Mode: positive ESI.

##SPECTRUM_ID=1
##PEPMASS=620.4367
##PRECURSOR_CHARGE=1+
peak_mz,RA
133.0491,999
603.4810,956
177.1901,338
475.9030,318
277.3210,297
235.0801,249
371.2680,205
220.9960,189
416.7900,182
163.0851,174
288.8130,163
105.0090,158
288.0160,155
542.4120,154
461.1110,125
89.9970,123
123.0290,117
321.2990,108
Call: Small ions: 133.0491 C5H9O4+. It comes off at 770 s.

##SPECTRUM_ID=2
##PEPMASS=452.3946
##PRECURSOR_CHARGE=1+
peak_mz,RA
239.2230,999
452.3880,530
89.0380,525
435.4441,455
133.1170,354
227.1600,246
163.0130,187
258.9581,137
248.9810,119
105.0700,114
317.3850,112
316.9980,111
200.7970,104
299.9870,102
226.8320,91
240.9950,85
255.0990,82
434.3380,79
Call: Small ions: 105.0700 C8H9+, 89.0380 C7H5+. It comes off at 781 s.

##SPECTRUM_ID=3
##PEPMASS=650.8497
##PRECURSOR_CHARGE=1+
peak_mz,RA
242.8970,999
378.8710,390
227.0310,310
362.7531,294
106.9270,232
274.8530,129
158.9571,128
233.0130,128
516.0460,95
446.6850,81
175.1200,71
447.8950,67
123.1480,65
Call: Likely inorganic or metal-containing ion. It comes off at 785 s.

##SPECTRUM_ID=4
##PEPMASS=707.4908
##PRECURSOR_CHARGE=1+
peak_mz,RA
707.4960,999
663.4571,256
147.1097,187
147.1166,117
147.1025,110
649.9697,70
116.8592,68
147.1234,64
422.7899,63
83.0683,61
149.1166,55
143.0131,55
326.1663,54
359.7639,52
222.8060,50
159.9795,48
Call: Small ions: 149.1166 C7H17O3+, 147.1234 C5H15N4O+, 147.1166 C11H15+. It comes off at 788 s.

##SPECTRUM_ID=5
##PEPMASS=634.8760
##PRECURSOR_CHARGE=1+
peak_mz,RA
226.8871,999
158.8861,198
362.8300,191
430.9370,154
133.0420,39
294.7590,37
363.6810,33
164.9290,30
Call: Likely inorganic or metal-containing ion. It comes off at 804 s.

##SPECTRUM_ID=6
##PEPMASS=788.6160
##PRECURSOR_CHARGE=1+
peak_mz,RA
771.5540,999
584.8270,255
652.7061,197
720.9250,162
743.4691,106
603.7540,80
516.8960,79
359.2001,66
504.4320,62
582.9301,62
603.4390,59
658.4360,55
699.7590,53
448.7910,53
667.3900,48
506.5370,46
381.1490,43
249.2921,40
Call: Best ion formula, uncertain: C44H87NO8P+. Some main peaks are unassigned, so the spectrum may be mixed. It comes off at 813 s.

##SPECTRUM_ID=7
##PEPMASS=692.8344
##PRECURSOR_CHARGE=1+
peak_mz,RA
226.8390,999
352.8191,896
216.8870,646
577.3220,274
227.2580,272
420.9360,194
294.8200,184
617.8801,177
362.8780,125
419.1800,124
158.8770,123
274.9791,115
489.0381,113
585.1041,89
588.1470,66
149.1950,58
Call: Likely inorganic or metal-containing ion. It comes off at 819 s.

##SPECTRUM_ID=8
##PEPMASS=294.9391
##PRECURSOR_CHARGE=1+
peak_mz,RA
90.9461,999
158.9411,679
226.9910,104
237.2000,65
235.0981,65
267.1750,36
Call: Likely inorganic or metal-containing ion. This scan alone may not settle the call. It comes off at 834 s.

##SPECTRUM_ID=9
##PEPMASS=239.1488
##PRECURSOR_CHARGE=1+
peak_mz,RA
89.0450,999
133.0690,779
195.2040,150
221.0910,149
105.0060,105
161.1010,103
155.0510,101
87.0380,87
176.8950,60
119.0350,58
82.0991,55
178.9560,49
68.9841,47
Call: Losses from the precursor: C6H6 to 161.1010. It comes off at 842 s.

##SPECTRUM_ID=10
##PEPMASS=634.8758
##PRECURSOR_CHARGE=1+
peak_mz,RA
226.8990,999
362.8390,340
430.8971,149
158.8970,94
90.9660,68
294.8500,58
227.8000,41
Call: Likely inorganic or metal-containing ion. It comes off at 843 s.

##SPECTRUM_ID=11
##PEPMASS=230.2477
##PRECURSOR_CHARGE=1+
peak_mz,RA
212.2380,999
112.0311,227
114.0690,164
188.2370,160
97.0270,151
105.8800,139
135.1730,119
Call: Losses from the precursor: H2O to 212.2380, C2H2O to 188.2370. It comes off at 845 s.

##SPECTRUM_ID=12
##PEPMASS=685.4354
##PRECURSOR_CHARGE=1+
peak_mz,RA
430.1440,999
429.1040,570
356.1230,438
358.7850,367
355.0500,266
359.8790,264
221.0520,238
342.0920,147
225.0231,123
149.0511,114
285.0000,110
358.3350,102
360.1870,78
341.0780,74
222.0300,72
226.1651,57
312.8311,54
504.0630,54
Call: Composition C42H63NaO4P+; not identified further. This ion alone may not settle the call. It comes off at 847 s.

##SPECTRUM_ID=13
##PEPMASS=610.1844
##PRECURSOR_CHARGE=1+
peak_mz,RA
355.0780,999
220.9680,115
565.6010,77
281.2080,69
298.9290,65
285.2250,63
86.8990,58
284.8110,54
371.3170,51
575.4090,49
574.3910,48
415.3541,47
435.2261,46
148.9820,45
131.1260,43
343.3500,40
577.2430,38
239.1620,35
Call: Likely siloxane background ion. This scan alone may not settle the call. It comes off at 861 s.

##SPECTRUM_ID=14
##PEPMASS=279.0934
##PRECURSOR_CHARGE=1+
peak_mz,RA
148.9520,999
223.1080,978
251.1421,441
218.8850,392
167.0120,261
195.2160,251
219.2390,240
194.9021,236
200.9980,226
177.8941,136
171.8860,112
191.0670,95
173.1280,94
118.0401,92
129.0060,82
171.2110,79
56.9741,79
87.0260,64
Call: Unassigned. It comes off at 871 s.

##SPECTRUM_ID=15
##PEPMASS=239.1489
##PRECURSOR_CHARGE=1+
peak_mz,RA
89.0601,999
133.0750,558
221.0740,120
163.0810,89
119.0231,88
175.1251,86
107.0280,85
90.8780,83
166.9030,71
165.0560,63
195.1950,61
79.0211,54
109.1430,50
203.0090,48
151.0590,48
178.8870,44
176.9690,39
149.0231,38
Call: Best ion formula, uncertain: C10H23O6+. It comes off at 872 s.
Peaks: 89.0601 = C4H9O2+ | 151.0590 = C5H11O5+ loss of C5H12O
Ranked candidates for C10H22O6 [M+H]+: pentaethylene glycol, OCCOCCOCCOCCOCCO 0.21 | not listed 0.79

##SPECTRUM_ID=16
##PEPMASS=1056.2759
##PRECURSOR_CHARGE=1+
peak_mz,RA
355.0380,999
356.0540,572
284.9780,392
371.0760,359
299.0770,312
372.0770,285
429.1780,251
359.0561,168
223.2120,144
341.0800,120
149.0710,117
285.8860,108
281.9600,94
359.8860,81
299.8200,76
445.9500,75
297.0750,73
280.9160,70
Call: Likely siloxane background ion. This scan alone may not settle the call. It comes off at 892 s.

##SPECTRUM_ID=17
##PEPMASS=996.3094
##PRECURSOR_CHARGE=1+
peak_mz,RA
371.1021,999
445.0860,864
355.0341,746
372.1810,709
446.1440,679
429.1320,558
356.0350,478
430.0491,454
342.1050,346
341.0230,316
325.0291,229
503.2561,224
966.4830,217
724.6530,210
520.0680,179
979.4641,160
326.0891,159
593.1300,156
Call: Likely siloxane background ion. This scan alone may not settle the call. It comes off at 902 s.

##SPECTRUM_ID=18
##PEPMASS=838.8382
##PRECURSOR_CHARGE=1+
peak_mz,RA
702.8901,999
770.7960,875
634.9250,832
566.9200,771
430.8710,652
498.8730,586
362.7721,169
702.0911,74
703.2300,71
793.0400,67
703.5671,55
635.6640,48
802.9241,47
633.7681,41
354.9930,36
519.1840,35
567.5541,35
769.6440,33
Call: Reads as salt cluster ion (C12H8O20F6Na11+). This scan alone may not settle the call. It comes off at 922 s.

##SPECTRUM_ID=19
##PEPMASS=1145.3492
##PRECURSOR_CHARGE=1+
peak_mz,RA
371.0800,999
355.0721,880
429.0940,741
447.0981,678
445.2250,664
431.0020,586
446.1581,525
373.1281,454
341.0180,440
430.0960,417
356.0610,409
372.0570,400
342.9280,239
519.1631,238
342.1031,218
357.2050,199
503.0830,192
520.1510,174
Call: Likely siloxane background ion. This scan alone may not settle the call. It comes off at 943 s.

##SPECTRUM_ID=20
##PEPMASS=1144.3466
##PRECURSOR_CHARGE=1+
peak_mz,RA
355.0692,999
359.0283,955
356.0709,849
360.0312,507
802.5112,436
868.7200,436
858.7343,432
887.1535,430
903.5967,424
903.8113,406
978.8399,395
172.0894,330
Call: Likely siloxane background ion. This scan alone may not settle the call. It comes off at 946 s.

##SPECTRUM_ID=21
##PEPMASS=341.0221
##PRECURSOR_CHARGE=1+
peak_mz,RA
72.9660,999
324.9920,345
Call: Likely inorganic or metal-containing ion. It comes off at 968 s.

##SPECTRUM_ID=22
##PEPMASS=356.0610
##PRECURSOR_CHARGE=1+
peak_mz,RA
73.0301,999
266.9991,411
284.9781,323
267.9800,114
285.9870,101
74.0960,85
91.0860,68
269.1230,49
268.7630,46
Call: Small ions: 91.0860 C3H11N2O+, 74.0960 C4H12N+. It comes off at 989 s.

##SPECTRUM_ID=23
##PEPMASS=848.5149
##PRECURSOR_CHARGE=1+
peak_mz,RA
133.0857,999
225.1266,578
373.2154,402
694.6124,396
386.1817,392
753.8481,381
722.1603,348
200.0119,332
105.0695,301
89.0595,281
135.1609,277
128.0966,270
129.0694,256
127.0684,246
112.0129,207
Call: Small ions: 133.0857 C6H13O3+, 129.0694 C10H9+, 105.0695 C8H9+, 89.0595 C4H9O2+. It comes off at 1016 s.

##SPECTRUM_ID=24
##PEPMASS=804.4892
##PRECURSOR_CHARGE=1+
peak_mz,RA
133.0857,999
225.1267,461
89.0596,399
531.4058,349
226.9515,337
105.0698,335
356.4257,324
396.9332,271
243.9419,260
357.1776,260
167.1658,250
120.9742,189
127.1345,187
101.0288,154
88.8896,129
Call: Small ions: 133.0857 C6H13O3+, 105.0698 C8H9+, 89.0596 C4H9O2+. It comes off at 1083 s.

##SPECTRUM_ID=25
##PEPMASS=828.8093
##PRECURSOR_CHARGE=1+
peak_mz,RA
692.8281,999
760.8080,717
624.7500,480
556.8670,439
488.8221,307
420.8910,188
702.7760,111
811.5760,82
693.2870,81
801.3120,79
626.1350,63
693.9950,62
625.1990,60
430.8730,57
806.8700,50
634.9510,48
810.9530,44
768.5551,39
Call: Reads as salt cluster ion (C11H11O22ClNa13+). This scan alone may not settle the call. It comes off at 1086 s.

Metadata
Organism: Komagataella phaffii
MS platform: Orbitrap ID-X
Study design: Lipidomics of the yeast Komagataella phaffii by reverse-phase LC-MS/MS and MSn on an Orbitrap ID-X. The data set serves lipid annotation using MS3 fragmentation; no experimental groups are compared.
Run details: material: yeast cells; method: reverse phase, positive mode, MSn (MS3) on Orbitrap ID-X
Title: Komagataella phaffii lipids RP IDX
Repository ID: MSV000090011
